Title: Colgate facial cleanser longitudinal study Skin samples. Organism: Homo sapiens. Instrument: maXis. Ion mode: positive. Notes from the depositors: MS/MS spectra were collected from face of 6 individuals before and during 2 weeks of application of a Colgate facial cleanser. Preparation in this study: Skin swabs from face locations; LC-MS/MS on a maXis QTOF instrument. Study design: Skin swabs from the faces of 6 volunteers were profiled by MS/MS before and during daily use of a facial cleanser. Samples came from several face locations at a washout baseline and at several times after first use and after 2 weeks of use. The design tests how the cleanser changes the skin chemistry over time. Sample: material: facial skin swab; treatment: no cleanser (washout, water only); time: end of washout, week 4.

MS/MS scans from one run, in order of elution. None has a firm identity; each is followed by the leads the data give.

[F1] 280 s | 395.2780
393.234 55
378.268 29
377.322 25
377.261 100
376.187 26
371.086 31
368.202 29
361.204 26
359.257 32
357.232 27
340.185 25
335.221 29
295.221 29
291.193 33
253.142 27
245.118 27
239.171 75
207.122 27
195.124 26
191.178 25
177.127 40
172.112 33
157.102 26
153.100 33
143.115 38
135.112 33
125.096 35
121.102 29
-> Precursor loses 2 H2O to 359.257. By mass alone: 172.112 C12H14N+, 157.102 C12H13+, 135.112 C5H15N2O2+.

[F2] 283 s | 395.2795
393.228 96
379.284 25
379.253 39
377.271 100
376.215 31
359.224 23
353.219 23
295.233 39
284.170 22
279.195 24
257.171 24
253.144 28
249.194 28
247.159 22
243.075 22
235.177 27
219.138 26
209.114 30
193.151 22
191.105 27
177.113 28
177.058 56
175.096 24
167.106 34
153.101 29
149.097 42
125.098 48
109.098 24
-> Ion formula probably C23H39O5+. Much of the strong signal is not assigned to this ion.

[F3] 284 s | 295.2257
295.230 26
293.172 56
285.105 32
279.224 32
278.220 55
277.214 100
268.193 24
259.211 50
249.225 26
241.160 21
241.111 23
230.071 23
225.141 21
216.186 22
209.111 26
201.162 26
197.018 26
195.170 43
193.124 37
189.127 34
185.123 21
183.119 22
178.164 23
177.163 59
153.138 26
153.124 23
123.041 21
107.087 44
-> Ion formula C18H31O3+; adduct and structure open. Much of the strong signal is not assigned to this ion.

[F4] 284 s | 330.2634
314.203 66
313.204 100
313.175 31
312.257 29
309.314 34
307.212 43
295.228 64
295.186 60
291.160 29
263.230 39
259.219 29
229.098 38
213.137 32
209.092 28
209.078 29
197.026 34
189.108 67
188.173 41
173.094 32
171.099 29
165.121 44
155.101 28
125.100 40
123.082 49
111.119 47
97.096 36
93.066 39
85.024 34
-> Precursor loses H2O + NH3 to 295.228.

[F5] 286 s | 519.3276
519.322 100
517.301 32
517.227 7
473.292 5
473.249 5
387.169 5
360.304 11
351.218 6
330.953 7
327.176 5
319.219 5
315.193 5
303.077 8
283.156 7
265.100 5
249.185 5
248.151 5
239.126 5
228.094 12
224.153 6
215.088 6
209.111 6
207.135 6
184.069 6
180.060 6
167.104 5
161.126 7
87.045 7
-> By mass alone: 87.045 C4H7O2+.

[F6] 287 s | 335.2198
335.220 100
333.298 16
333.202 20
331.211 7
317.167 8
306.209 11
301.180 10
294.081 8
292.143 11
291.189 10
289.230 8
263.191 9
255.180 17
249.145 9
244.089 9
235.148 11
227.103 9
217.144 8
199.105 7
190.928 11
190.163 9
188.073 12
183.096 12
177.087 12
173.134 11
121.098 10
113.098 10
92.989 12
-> Ion formula probably C18H32NaO4+. Another ion of the same compound would help confirm this.

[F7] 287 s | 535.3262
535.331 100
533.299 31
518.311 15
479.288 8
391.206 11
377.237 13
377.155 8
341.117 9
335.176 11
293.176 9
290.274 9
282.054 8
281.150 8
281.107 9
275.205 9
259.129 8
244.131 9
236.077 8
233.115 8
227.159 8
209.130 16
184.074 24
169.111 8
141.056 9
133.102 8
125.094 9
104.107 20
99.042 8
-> By mass alone: 133.102 C10H13+, 104.107 C5H14NO+. Possible markers: 104.107 (choline).

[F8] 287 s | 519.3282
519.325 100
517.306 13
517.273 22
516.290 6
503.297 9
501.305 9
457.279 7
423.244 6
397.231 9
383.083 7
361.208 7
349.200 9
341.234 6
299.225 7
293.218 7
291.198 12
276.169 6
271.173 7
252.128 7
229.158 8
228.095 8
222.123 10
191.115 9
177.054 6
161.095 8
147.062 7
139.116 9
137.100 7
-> Ion formula probably C28H48NaO7+. This scan alone may not settle the call.

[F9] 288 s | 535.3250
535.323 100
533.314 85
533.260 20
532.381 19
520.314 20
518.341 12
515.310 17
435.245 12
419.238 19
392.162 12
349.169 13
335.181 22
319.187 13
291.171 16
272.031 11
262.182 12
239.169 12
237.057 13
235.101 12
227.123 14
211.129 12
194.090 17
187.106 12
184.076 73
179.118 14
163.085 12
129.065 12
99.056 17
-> By mass alone: 99.056 C4H7N2O+.

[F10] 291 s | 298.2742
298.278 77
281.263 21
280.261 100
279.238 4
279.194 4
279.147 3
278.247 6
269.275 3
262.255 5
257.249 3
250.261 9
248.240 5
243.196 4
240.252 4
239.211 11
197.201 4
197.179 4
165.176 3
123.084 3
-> Formula candidates: C18H36NO2+ 0.93. The first would be C18H35NO2 as [M+H]+. Under C18H36NO2+: main product ions: 280.261 C18H34NO+, 262.255 C18H32N+.

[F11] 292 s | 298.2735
298.276 41 C18H36NO2+ (precursor)
281.266 21
280.264 100 C18H34NO+
279.140 4
278.250 6
263.239 3
262.252 4 C18H32N+
260.238 8
257.250 3
251.254 3
250.248 10
-> Likely formula C18H35NO2 ([M+H]+, ion C18H36NO2+). This scan alone may not settle the call. Estimated probability 0.77.
Ranked candidates for C18H35NO2 [M+H]+: Cassine, CC(=O)CCCCCCCCCCC1CCC(O)C(C)N1 (9%) | other (91%)

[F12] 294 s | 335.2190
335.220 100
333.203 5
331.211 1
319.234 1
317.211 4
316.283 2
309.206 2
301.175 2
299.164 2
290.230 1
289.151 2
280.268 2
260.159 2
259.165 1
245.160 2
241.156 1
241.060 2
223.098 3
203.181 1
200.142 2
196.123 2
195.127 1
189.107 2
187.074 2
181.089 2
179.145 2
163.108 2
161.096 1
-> Ion formula probably C18H32NaO4+. This scan alone may not settle the call.

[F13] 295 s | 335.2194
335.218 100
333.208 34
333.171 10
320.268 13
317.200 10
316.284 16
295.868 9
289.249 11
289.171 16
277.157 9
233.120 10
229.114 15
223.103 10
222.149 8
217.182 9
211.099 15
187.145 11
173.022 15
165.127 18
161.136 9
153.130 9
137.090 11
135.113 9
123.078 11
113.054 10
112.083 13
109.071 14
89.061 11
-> Ion formula probably C18H32NaO4+. This scan alone may not settle the call.

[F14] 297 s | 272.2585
272.255 15 C16H34NO2+ (precursor)
256.262 3
256.160 4
255.252 7
255.158 14
254.249 100 C16H32NO+
236.237 4
228.133 7
227.127 24
224.235 6 C15H30N+
183.174 4 C12H23O+
163.111 6
135.117 3
93.072 5
-> Likely formula C16H33NO2 ([M+H]+, ion C16H34NO2+). This scan alone may not settle the call. Estimated probability 0.72.

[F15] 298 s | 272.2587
272.259 9 C16H34NO2+ (precursor)
255.252 16
255.160 9
254.248 100 C16H32NO+
237.221 4
236.235 4
227.126 10
224.233 5
-> Likely formula C16H33NO2 ([M+H]+, ion C16H34NO2+). This scan alone may not settle the call. Estimated probability 0.72.

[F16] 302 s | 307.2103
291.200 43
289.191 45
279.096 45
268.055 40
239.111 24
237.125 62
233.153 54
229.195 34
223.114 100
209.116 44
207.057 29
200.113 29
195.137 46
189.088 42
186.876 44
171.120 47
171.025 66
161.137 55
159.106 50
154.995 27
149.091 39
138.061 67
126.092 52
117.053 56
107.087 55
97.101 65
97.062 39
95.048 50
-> By mass alone: 126.092 C7H12NO+, 117.053 C5H9O3+, 107.087 C8H11+, 97.101 C7H13+.

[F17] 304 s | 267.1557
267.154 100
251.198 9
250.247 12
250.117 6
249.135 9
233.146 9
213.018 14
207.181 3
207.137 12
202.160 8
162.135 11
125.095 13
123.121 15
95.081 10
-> Ion formula probably C13H24NaO4+. This scan alone may not settle the call.

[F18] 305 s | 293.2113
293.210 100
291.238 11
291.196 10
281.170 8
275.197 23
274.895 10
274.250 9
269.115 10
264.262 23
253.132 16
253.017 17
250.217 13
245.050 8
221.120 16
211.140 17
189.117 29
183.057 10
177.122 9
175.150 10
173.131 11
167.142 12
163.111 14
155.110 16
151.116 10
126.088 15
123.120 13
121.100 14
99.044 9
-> Ion formula probably C18H29O3+.

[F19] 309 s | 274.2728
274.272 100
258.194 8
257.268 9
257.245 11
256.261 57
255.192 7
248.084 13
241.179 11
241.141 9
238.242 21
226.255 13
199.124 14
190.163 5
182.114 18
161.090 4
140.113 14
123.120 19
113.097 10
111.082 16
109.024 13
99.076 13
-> Ion formula probably C16H36NO2+.
